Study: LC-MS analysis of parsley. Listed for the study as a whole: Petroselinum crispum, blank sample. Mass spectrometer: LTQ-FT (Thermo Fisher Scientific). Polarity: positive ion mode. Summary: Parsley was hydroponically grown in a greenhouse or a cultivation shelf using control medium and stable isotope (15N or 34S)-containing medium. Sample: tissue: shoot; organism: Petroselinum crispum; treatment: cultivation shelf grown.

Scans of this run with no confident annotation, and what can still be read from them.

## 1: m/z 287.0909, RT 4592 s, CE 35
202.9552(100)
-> Best ion formula, uncertain: C16H15O5+. A better scan would help confirm this. Much of the strong signal is not assigned to this ion.

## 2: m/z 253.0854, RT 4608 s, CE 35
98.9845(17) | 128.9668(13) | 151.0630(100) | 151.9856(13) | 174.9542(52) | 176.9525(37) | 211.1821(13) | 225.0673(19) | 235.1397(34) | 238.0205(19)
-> Best ion formula, uncertain: C16H13O3+. A better scan would help confirm this. Much of the strong signal is not assigned to this ion.

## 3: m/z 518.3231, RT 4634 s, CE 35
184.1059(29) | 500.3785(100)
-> Best ion formula, uncertain: C26H49NO7P+. A better scan would help confirm this. Much of the strong signal is not assigned to this ion.

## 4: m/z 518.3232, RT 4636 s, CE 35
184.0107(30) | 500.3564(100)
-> Best ion formula, uncertain: C26H49NO7P+. A better scan would help confirm this. Much of the strong signal is not assigned to this ion.

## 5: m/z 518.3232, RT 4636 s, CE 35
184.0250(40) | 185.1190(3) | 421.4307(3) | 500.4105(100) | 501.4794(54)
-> Best ion formula, uncertain: C26H49NO7P+. A better scan would help confirm this. Much of the strong signal is not assigned to this ion.

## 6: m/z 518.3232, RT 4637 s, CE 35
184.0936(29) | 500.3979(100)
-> Best ion formula, uncertain: C26H49NO7P+. A better scan would help confirm this. Much of the strong signal is not assigned to this ion.

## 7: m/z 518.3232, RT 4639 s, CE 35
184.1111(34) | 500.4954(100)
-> Best ion formula, uncertain: C26H49NO7P+. A better scan would help confirm this. Much of the strong signal is not assigned to this ion.

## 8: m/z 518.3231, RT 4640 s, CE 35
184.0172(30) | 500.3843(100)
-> Best ion formula, uncertain: C26H49NO7P+. A better scan would help confirm this. Much of the strong signal is not assigned to this ion.

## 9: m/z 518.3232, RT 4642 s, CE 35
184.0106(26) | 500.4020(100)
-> Best ion formula, uncertain: C26H49NO7P+. A better scan would help confirm this. Much of the strong signal is not assigned to this ion.

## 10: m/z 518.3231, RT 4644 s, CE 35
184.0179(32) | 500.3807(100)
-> Best ion formula, uncertain: C26H49NO7P+. A better scan would help confirm this. Much of the strong signal is not assigned to this ion.

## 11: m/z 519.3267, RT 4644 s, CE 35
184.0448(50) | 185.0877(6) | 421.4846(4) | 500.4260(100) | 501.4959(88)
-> Best ion formula, uncertain: C26H49NO7P+. The selected precursor is its M+1 isotope peak. The spectrum may be mixed.

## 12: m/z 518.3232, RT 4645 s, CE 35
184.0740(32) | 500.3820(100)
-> Best ion formula, uncertain: C26H49NO7P+. Much of the strong signal is not assigned to this ion.

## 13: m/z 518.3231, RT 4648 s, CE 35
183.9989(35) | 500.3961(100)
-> Best ion formula, uncertain: C26H49NO7P+. A better scan would help confirm this. Much of the strong signal is not assigned to this ion.

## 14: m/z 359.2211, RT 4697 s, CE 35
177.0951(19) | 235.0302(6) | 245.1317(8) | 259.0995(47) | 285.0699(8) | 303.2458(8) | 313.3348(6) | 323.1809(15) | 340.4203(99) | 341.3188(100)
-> Best ion formula, uncertain: C22H31O4+. This ion alone may not settle the call. Much of the strong signal is not assigned to this ion.

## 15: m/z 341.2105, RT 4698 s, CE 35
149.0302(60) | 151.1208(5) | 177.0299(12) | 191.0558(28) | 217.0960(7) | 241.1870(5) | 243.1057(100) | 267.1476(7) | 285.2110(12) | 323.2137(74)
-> Best ion formula, uncertain: C22H29O3+. This ion alone may not settle the call. Much of the strong signal is not assigned to this ion.
